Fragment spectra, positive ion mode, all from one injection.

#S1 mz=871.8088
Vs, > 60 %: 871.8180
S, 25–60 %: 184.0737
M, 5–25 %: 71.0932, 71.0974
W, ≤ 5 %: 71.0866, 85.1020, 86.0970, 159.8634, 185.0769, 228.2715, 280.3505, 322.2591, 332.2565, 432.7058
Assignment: Small ions: 86.0970 C5H12N+, 85.1020 C6H13+. Retention 1500 s.

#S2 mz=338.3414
Vs, > 60 %: 338.3416 [C22H44NO+ (precursor)]
M, 5–25 %: 57.0708 [C4H9+], 69.0707 [C5H9+], 71.0863 [C5H11+], 81.0706 [C6H9+], 83.0863 [C6H11+], 95.0863 [C7H11+], 97.1018 [C7H13+], 111.1174 [C8H15+], 135.1170 [C10H15+], 303.3056 [C22H39+ (loss of H2O + NH3)], 321.3156 [C22H41O+ (loss of NH3)]
W, ≤ 5 %: 114.0917 [C6H12NO+], 149.1326 [C11H17+]
Assignment: C22H44NO+; most likely C22H43NO as [M+H]+. No structure assigned. Class: Fatty Acyls. Retention 1493 s.

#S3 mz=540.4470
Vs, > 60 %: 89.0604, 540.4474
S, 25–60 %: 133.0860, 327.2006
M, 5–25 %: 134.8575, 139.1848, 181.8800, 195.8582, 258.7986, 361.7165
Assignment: C28H62NO8+; most likely C28H58O8 as [M+NH4]+. No structure assigned. A better scan would help confirm this. Retention 1496 s.
Structure candidates for C28H58O8 [M+NH4]+, most likely first: CCCCCCCCCCCCCCOCCOCCOCCOCCOCCOCCOCCO: 0.21; CCCCCCCCCCCCC(C)OCCOCCOCCOCCOCCOCCOCCO (in silico): 0.05; other: 0.74

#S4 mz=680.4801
Vs, > 60 %: 495.2652, 663.4548 [C42H64O4P+ (loss of NH3)]
S, 25–60 %: 439.2047 [C26H32O4P+]
M, 5–25 %: 60.0816, 439.3709, 486.0833, 551.3290 [C34H48O4P+]
W, ≤ 5 %: 93.8720, 221.9970, 411.4237, 512.2659, 612.3005, 624.3768, 630.7898
Assignment: Best ion formula, uncertain: C42H67NO4P+. Class: Organic phosphoric acids and derivatives. Retention 1493 s.

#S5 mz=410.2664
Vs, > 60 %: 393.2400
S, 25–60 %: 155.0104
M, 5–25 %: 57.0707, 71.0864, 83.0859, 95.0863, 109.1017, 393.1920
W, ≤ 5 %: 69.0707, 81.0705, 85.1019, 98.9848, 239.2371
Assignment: Small ions: 109.1017 C8H13+, 95.0863 C7H11+, 83.0859 C6H11+, 71.0864 C5H11+, 57.0707 C4H9+. Retention 1494 s.

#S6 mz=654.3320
Vs, > 60 %: 637.3062 [C33H51O8P2+ (loss of NH3)]
S, 25–60 %: 70.9881, 525.1801 [C25H35O8P2+], 581.2418
M, 5–25 %: 57.0708 [C4H9+], 147.1172 [C11H15+], 337.0240 [C11H15O8P2+], 393.0878 [C15H23O8P2+], 469.1165, 654.3387 [C33H54NO8P2+ (precursor)]
W, ≤ 5 %: 70.9846
Assignment: [M+NH4]+ of C33H50O8P2; best candidate, uncertain: CC(C)(C)c1ccc(OP2(=O)OCC3(CO2)COP(=O)(Oc2ccc(C(C)(C)C)cc2C(C)(C)C)OC3)c(C(C)(C)C)c1. Retention 1499 s.
Structure candidates for C33H50O8P2 [M+NH4]+, most likely first: CC(C)(C)c1ccc(OP2(=O)OCC3(CO2)COP(=O)(Oc2ccc(C(C)(C)C)cc2C(C)(C)C)OC3)c(C(C)(C)C)c1: 0.64; other: 0.36

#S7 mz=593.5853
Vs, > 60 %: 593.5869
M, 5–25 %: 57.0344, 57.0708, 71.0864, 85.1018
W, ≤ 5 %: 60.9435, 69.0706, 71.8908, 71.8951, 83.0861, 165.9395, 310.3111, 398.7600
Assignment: Small ions: 85.1018 C6H13+, 71.0864 C5H11+, 57.0344 C3H5O+. Retention 1497 s.

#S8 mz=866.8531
Vs, > 60 %: 593.5872 [C39H77O3+]
S, 25–60 %: 71.0863 [C5H11+], 565.5554 [C37H73O3+]
M, 5–25 %: 85.1018 [C6H13+], 579.5344
W, ≤ 5 %: 95.0861 [C7H11+], 184.0738
Assignment: Best ion formula, uncertain: C55H112NO5+. Retention 1494 s.

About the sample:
Organism or sample type: Mus musculus
Instrument: Q Exactive
Material: whole brain
Genotype: wild type
Method: reverse phase LC, Q Exactive, positive mode
Extract: chloroform lipid extract, 3x diluted
Title: MetaboLights MTBLS378 - GNPS FDR-controlled metabolite annotation for high-resolution imaging mass spectrometry imaging MS (LC-MS assay)
MassIVE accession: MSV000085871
